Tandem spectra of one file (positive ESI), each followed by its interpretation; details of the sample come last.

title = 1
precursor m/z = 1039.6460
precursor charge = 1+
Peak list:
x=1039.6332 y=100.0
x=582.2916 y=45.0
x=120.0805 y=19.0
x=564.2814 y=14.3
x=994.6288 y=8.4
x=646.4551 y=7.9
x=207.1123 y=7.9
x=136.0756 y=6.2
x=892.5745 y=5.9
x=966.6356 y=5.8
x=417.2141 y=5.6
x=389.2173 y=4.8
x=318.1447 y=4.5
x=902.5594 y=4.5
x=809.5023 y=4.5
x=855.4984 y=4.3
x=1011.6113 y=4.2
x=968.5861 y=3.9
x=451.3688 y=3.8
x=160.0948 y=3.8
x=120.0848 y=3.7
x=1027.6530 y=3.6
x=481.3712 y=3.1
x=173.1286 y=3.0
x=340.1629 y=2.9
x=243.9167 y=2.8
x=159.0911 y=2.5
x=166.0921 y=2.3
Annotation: Fragments with one fitting formula: 173.1286 C8H17N2O2+, 159.0911 C10H11N2+, 136.0756 C8H10NO+, 120.0805 C8H10N+. Observed at 3.9 min. Collision energy 35.

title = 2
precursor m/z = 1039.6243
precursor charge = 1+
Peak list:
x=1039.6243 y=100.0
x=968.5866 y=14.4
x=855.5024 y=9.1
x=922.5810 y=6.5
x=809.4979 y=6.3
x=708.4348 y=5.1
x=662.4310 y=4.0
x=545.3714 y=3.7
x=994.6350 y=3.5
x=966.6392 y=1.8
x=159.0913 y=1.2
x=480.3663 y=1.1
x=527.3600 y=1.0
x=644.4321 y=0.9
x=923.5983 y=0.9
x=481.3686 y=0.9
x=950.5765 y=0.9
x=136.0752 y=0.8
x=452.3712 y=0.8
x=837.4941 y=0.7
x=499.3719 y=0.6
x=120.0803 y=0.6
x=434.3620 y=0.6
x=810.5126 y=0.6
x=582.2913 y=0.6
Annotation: Fragments with one fitting formula: 159.0913 C10H11N2+, 136.0752 C8H10NO+. Observed at 4.0 min. Collision energy 35.

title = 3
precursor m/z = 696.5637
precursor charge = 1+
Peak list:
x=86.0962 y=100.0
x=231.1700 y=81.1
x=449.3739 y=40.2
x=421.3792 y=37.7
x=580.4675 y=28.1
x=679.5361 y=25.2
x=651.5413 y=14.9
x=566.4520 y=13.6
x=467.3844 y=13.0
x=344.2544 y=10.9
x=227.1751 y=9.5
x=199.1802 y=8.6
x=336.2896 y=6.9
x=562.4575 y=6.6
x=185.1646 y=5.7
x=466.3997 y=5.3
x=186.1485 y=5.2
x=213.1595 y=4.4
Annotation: Ion C38H74N5O6+, likely [M+NH4]+ of C38H70N4O6; structure open. Observed at 4.0 min. Collision energy 35.
Fragment ions: 679.5361 = C38H71N4O6+ (NH3 lost); 651.5413 = C37H71N4O5+ (CH3NO lost); 580.4675 = C33H62N3O5+ (C5H12N2O lost); 566.4520 = C32H60N3O5+ (C6H14N2O lost); 562.4575 = C33H60N3O4+ (C5H14N2O2 lost); 467.3844 = C27H51N2O4+; 466.3997 = C27H52N3O3+; 449.3739 = C27H49N2O3+; 421.3792 = C26H49N2O2+; 344.2544 = C17H34N3O4+; 336.2896 = C21H38NO2+; 231.1700 = C11H23N2O3+; 227.1751 = C12H23N2O2+; 213.1595 = C11H21N2O2+; 199.1802 = C11H23N2O+; 186.1485 = C10H20NO2+; 185.1646 = C10H21N2O+; 86.0962 = C5H12N+

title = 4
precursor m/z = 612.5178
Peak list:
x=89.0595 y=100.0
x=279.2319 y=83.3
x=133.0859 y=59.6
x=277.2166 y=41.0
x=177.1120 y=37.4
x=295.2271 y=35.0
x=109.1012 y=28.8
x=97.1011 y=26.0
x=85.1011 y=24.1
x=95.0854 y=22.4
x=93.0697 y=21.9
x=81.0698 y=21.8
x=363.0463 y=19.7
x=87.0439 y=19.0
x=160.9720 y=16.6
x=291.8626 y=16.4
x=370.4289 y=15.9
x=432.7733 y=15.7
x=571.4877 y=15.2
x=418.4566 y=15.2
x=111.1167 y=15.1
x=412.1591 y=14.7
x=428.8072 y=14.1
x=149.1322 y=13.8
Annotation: Ion C36H70NO6+, likely [M+NH4]+ of C36H66O6; structure open. This scan alone may not settle the call. The spectrum may be mixed. Observed at 4.0 min. Collision energy 35.
Fragment ions: 295.2271 = C18H31O3+; 279.2319 = C18H31O2+; 277.2166 = C18H29O2+; 149.1322 = C11H17+; 111.1167 = C8H15+; 109.1012 = C8H13+; 97.1011 = C7H13+; 95.0854 = C7H11+; 93.0697 = C7H9+; 87.0439 = C4H7O2+; 85.1011 = C6H13+; 81.0698 = C6H9+

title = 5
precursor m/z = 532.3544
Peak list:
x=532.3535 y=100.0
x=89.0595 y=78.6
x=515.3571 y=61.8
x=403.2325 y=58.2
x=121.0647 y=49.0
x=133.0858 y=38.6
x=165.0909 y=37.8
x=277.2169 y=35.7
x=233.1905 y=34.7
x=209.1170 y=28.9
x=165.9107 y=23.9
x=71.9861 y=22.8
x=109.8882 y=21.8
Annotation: Tentative composition C29H52NNaO4P+. Another ion of the same compound would help confirm this. Observed at 3.9 min. Collision energy 35.

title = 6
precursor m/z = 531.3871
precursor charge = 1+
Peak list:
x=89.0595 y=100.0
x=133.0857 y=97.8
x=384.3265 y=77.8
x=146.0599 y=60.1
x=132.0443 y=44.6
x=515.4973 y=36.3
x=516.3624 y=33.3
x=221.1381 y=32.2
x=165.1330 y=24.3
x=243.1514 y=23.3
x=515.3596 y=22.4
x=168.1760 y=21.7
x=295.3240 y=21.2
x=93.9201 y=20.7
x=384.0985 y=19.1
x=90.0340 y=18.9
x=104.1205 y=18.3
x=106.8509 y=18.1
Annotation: Fragments with one fitting formula: 90.0340 C6H4N+, 89.0595 C4H9O2+. Observed at 4.0 min. Collision energy 35.

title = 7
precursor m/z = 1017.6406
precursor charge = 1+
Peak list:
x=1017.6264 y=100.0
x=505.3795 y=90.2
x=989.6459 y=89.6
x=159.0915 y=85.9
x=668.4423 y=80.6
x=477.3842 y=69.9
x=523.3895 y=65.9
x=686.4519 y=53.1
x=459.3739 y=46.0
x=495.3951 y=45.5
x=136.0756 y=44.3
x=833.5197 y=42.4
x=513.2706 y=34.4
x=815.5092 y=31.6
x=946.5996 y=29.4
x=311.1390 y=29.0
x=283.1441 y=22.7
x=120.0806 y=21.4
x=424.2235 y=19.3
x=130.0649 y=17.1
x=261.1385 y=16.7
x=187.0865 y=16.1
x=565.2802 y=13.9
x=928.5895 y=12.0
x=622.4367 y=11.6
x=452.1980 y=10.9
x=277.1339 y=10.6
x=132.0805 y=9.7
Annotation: Precursor loses CO to 989.6459. Fragments with one fitting formula: 159.0915 C10H11N2+, 136.0756 C8H10NO+, 132.0805 C9H10N+, 130.0649 C9H8N+, 120.0806 C8H10N+. Observed at 4.0 min. Collision energy 35.

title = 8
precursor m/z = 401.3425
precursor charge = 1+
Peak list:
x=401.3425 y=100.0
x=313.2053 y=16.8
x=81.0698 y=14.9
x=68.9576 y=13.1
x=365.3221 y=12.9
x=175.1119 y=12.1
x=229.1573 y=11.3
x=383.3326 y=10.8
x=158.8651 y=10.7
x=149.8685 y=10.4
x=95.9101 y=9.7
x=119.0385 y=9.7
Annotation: The ion is C27H45O2+. This scan alone may not settle the call. Observed at 3.9 min. Collision energy 35.

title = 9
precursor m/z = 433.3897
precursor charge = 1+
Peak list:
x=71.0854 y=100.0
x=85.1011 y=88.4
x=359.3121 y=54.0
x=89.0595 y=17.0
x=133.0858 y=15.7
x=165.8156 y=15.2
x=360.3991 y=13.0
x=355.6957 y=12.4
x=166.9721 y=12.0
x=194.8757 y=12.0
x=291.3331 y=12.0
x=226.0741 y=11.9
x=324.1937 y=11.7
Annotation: Tentative composition C25H53O5+. This scan alone may not settle the call. Observed at 3.9 min. Collision energy 35.
Fragment ions: 85.1011 = C6H13+; 71.0854 = C5H11+
Candidates for C25H52O5 [M+H]+, with the chance of each: 2-[2-[2-(2-heptadecoxyethoxy)ethoxy]ethoxy]ethanol, CCCCCCCCCCCCCCCCCOCCOCCOCCOCCO, p=0.11; 1-[2-[2-[2-(2-pentoxyethoxy)ethoxy]ethoxy]ethoxy]dodecane, CCCCCCCCCCCCOCCOCCOCCOCCOCCCCC, p=0.04; not listed, p=0.85

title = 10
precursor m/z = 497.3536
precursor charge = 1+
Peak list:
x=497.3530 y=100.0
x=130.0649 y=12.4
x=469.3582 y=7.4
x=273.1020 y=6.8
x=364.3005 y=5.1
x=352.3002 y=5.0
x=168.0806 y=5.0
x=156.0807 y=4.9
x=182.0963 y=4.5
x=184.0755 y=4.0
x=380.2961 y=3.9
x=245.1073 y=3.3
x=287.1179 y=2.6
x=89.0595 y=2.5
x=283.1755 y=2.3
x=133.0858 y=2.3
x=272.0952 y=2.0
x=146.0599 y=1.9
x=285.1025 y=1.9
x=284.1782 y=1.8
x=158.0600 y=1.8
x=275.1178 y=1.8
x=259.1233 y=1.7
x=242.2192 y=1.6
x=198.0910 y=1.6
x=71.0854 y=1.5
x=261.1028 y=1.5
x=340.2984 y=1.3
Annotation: Precursor loses CO to 469.3582. Fragments with one fitting formula: 156.0807 C11H10N+, 130.0649 C9H8N+, 89.0595 C4H9O2+, 71.0854 C5H11+. Observed at 3.9 min. Collision energy 35.

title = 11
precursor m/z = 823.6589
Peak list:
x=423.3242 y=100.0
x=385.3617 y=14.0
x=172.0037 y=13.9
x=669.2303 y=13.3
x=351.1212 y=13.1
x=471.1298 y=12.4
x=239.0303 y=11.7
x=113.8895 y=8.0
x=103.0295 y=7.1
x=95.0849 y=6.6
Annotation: Tentative composition C54H88NaO4+. This scan alone may not settle the call. Observed at 3.9 min. Collision energy 35.
Fragment ions: 239.0303 = C12H8NaO4+; 95.0849 = C7H11+

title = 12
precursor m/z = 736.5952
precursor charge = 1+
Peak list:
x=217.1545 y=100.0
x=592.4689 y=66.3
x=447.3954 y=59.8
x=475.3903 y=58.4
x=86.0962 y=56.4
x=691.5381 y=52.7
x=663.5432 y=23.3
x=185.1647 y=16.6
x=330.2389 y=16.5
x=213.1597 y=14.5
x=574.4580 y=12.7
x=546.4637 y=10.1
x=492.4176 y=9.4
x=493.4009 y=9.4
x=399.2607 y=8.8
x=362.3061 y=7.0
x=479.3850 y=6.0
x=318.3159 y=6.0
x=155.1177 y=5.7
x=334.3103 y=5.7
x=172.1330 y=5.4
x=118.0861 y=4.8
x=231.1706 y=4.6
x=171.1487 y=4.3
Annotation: Precursor loses C2H7N to 691.5381. Fragments with one fitting formula: 172.1330 C9H18NO2+, 155.1177 C8H15N2O+, 86.0962 C5H12N+. Observed at 3.9 min. Collision energy 35.

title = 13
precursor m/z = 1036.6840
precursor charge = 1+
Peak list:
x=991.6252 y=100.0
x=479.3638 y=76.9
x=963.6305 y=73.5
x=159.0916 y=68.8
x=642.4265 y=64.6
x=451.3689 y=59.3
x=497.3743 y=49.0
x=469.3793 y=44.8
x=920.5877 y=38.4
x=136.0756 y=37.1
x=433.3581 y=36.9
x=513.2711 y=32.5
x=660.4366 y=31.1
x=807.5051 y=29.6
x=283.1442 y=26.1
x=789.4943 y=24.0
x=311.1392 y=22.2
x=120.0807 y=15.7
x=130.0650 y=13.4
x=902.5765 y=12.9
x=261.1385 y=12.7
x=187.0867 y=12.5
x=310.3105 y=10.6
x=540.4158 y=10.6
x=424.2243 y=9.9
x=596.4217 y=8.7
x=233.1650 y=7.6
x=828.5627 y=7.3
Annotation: Precursor loses C2H7N to 991.6252. Fragments with one fitting formula: 159.0916 C10H11N2+, 136.0756 C8H10NO+, 130.0650 C9H8N+, 120.0807 C8H10N+. Observed at 4.0 min. Collision energy 35.

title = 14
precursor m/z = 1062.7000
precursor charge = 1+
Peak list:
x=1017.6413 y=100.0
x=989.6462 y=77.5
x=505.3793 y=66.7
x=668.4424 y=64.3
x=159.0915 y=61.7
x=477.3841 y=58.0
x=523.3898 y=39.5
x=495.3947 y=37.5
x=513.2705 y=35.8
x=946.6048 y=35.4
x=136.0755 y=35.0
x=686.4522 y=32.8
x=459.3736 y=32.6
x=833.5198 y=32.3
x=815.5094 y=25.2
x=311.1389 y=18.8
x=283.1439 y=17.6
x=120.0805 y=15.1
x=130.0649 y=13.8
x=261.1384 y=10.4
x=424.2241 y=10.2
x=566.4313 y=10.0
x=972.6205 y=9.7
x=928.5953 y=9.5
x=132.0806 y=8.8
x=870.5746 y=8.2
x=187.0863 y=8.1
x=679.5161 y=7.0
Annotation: Precursor loses C2H7N to 1017.6413. Fragments with one fitting formula: 159.0915 C10H11N2+, 136.0755 C8H10NO+, 132.0806 C9H10N+, 130.0649 C9H8N+, 120.0805 C8H10N+. Observed at 4.0 min. Collision energy 35.

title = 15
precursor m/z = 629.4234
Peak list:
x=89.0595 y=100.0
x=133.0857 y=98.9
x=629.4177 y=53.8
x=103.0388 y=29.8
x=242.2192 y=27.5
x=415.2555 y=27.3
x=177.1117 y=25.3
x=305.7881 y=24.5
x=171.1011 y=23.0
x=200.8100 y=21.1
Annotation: Fragments with one fitting formula: 171.1011 C9H15O3+, 103.0388 C4H7O3+, 89.0595 C4H9O2+. Observed at 4.0 min. Collision energy 35.

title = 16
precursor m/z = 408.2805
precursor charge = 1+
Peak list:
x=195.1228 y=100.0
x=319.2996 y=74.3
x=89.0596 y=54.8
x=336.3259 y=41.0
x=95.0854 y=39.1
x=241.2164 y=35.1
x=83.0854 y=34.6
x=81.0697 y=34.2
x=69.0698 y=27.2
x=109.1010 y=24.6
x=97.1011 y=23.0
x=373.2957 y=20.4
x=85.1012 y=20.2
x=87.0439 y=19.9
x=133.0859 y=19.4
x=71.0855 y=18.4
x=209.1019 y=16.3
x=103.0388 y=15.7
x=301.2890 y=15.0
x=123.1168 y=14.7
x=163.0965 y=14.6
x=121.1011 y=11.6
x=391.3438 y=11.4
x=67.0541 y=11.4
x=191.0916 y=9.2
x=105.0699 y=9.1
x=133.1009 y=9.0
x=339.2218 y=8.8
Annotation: Fragments with one fitting formula: 163.0965 C7H15O4+, 123.1168 C9H15+, 121.1011 C9H13+, 109.1010 C8H13+, 105.0699 C8H9+, 103.0388 C4H7O3+, 97.1011 C7H13+, 95.0854 C7H11+, 89.0596 C4H9O2+, 87.0439 C4H7O2+, 85.1012 C6H13+, 83.0854 C6H11+, 81.0697 C6H9+, 71.0855 C5H11+, 69.0698 C5H9+, 67.0541 C5H7+. Observed at 3.9 min. Collision energy 35.

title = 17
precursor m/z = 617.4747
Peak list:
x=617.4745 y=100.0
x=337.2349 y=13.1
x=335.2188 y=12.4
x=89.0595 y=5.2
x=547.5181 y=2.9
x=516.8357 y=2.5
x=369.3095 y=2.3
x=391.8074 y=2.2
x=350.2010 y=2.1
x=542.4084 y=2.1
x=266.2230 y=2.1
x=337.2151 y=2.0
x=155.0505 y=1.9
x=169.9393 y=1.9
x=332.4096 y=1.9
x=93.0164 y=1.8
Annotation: Ion C36H66NaO6+, likely [M+Na]+ of C36H66O6; structure open. This scan alone may not settle the call. Observed at 4.0 min. Collision energy 35.
Fragment ions: 617.4745 = C36H66NaO6+ (precursor); 337.2349 = C18H34NaO4+; 335.2188 = C18H32NaO4+

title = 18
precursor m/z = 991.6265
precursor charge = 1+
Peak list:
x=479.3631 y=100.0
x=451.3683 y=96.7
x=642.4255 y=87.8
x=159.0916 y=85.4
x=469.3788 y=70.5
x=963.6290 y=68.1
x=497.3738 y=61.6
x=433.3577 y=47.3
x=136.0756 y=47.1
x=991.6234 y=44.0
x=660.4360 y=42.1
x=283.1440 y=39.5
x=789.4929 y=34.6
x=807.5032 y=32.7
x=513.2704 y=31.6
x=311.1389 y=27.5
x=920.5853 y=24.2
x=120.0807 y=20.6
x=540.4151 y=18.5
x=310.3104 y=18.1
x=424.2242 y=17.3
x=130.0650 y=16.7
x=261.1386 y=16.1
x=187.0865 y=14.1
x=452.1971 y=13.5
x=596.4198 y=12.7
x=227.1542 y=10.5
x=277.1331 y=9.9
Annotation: Tentative composition C58H83N6O8+. Observed at 4.0 min. Collision energy 35.
Fragment ions: 991.6234 = C58H83N6O8+ (precursor); 963.6290 = C57H83N6O7+ (CO lost); 920.5853 = C55H78N5O7+ (C3H5NO lost); 660.4360 = C40H58N3O5+; 642.4255 = C40H56N3O4+; 596.4198 = C39H54N3O2+; 513.2704 = C27H37N4O6+; 497.3738 = C31H49N2O3+; 479.3631 = C31H47N2O2+; 469.3788 = C30H49N2O2+; 452.1971 = C28H26N3O3+; 451.3683 = C30H47N2O+; 433.3577 = C30H45N2+; 311.1389 = C18H19N2O3+; 310.3104 = C20H40NO+; 283.1440 = C17H19N2O2+; 277.1331 = C18H17N2O+; 261.1386 = C18H17N2+; 227.1542 = C15H19N2+; 187.0865 = C11H11N2O+; 159.0916 = C10H11N2+; 136.0756 = C8H10NO+; 130.0650 = C9H8N+; 120.0807 = C8H10N+

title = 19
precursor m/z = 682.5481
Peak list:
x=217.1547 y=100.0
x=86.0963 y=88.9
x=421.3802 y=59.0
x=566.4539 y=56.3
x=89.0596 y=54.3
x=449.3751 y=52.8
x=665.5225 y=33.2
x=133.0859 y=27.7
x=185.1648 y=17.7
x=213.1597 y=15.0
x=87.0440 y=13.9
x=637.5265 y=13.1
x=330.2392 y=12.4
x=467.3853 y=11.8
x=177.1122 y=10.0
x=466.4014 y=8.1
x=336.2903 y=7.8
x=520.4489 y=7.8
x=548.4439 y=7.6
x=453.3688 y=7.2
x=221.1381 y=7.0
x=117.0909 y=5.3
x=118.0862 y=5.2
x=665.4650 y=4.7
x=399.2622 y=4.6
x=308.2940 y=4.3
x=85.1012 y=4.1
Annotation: Ion C37H72N5O6+, likely [M+NH4]+ of C37H68N4O6; structure open. The spectrum may be mixed. Observed at 3.9 min. Collision energy 35.
Fragment ions: 665.5225 = C37H69N4O6+ (NH3 lost); 637.5265 = C36H69N4O5+ (CH3NO lost); 467.3853 = C27H51N2O4+; 453.3688 = C26H49N2O4+; 449.3751 = C27H49N2O3+; 336.2903 = C21H38NO2+; 330.2392 = C16H32N3O4+; 308.2940 = C20H38NO+; 217.1547 = C10H21N2O3+; 213.1597 = C11H21N2O2+; 185.1648 = C10H21N2O+; 118.0862 = C5H12NO2+; 117.0909 = C6H13O2+; 87.0440 = C4H7O2+; 86.0963 = C5H12N+; 85.1012 = C6H13+

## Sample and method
Species: Homo sapiens
Acquired on: Obitrap ID-X Tribrid
Time: 834 days post-mortem
Material: tibial bone
Clinical group: deceased body donor
Method: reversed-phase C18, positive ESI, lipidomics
Decomposition stage: Skeletonised
Dataset: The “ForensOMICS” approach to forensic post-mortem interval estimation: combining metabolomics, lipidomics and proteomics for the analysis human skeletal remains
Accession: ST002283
